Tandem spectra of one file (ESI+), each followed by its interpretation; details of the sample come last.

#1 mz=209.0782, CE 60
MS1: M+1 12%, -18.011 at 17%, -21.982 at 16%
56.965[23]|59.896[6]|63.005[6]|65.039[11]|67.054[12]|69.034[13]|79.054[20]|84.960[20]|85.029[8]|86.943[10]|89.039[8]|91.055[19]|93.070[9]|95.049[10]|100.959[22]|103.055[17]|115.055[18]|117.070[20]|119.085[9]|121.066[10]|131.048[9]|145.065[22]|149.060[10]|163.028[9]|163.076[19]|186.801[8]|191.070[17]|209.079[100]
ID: Tentative composition C9H14NaO4+. This ion alone may not settle the call. Estimated probability 0.83. RT = 3.8 min.
Peak assignments: m/z 65.039 C5H5+; m/z 67.054 C5H7+; m/z 69.034 C4H5O+; m/z 79.054 C6H7+; m/z 85.029 C4H5O2+; m/z 89.039 C7H5+; m/z 91.055 C7H7+; m/z 93.070 C7H9+; m/z 95.049 C6H7O+; m/z 103.055 C8H7+; m/z 115.055 C9H7+ loss of H7NaO4; m/z 117.070 C9H9+ loss of H5NaO4; m/z 121.066 C8H9O+ loss of CH5NaO3; m/z 131.048 C9H7O+ loss of H7NaO3; m/z 149.060 C9H9O2+ loss of H5NaO2; m/z 209.079 C9H14NaO4+ precursor

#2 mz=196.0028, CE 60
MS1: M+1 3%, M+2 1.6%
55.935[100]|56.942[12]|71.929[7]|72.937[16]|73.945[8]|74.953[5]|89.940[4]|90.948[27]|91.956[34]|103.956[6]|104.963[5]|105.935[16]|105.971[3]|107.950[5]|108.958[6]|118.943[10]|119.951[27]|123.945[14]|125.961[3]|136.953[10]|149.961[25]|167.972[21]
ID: Reads as inorganic or metal-containing ion. Estimated probability 0.80. RT = 3.8 min

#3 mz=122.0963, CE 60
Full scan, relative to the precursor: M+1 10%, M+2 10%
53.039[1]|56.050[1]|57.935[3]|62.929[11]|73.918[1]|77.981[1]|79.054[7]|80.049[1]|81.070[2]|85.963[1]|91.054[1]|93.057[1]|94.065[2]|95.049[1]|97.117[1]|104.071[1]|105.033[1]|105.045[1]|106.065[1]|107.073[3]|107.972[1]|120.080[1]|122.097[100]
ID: C8H12N+; most likely C8H11N as [M+H]+. No structure assigned. Likely class: Pyridines and derivatives. Estimated probability 0.80. RT = 3.9 min.
Peak assignments: m/z 53.039 C4H5+ loss of C4H7N; m/z 56.050 C3H6N+ loss of C5H6; m/z 79.054 C6H7+ loss of C2H5N; m/z 80.049 C5H6N+ loss of C3H6; m/z 81.070 C6H9+ loss of C2H3N; m/z 91.054 C7H7+ loss of CH5N; m/z 94.065 C6H8N+ loss of C2H4; m/z 106.065 C7H8N+ loss of CH4; m/z 107.073 C7H9N+•; m/z 122.097 C8H12N+ precursor
Structure candidates for C8H11N [M+H]+, most likely first: 2,4,6-Trimethylpyridine, Cc1cc(C)nc(C)c1 43%; 2,3,6-trimethylpyridine, Cc1ccc(C)c(C)n1 4%; something else 53%

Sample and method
Organism or sample type: Cormus domestica
MS platform: Thermo Q Exactive Orbitrap
Sample: method: positive mode, data-dependent top5 MS2; material: fruit; time: T1 (harvest ripening stage 1); extract: ethanol:water 4:1; chromatography: Reversed phase; ACQUITY UPLC BEH C18 (100 x 2.1mm,1.7um)
Title: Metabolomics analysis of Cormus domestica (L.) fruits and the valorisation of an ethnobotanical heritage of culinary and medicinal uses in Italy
